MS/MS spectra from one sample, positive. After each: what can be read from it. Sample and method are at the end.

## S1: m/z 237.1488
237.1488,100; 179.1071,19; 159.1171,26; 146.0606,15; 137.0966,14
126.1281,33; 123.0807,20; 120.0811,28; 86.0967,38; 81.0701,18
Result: By mass alone: 159.1171 C12H15+, 137.0966 C9H13O+, 126.1281 C8H16N+, 123.0807 C8H11O+, 86.0967 C5H12N+, 81.0701 C6H9+. Possible markers: 86.0967 (leucine or isoleucine immonium). Formula: undetermined. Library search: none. Elutes at 212 s.

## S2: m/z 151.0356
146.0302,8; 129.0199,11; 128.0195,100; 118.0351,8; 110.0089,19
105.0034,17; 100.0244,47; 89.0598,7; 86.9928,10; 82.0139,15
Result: Reads as magnesium adduct ion (MgC5H7N2O2+). Confidence 0.79. Elutes at 213 s.

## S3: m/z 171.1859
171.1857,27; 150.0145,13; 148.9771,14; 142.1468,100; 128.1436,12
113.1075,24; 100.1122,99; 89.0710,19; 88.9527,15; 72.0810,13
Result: Likely formula C10H22N2 ([M+H]+, ion C10H23N2+). Confidence 0.83. Elutes at 214 s.
Peaks: 171.1857 = precursor; 128.1436 = C8H18N+; 113.1075 = C6H13N2+; 100.1122 = C6H14N+; 72.0810 = C4H10N+

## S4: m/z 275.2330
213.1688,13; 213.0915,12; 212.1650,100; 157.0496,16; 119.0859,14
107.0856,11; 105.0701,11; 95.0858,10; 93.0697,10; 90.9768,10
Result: Tentative composition C14H31N2O3+. This scan alone may not settle the call. Confidence 0.84. Elutes at 215 s.
Peaks: 212.1650 = C12H22NO2+; 119.0859 = C9H11+; 107.0856 = C8H11+; 105.0701 = C8H9+; 95.0858 = C7H11+; 93.0697 = C7H9+

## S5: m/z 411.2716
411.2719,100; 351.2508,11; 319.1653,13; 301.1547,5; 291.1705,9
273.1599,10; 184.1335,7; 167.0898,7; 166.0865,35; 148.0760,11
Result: Tentative composition C21H40NaO6+. Elutes at 216 s.

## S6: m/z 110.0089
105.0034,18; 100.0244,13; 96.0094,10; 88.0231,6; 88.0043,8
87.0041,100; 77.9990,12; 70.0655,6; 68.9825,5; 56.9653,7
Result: Reads as magnesium adduct ion (MgC3H4NO2+). Confidence 0.94. Elutes at 217 s.

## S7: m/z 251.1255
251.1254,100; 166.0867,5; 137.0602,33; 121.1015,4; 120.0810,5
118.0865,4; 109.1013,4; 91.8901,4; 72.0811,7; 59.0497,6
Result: By mass alone: 121.1015 C9H13+, 120.0810 C8H10N+, 118.0865 C5H12NO2+, 109.1013 C8H13+, 72.0811 C4H10N+, 59.0497 C3H7O+. Possible markers: 120.0810 (phenylalanine immonium). Formula: undetermined. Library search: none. Elutes at 219 s.

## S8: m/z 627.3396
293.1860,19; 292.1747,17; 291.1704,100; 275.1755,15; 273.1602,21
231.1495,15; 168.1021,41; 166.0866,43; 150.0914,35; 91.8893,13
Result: Likely formula C33H46N4O8 ([M+H]+, ion C33H47N4O8+). Likely class: Tetrapyrroles and derivatives. This scan alone may not settle the call. Confidence 0.85. Elutes at 219 s.
Peaks: 293.1860 = C16H25N2O3+; 291.1704 = C16H23N2O3+; 275.1755 = C16H23N2O2+; 273.1602 = C16H21N2O2+; 231.1495 = C14H19N2O+; 168.1021 = C9H14NO2+; 166.0866 = C9H12NO2+; 150.0914 = C9H12NO+
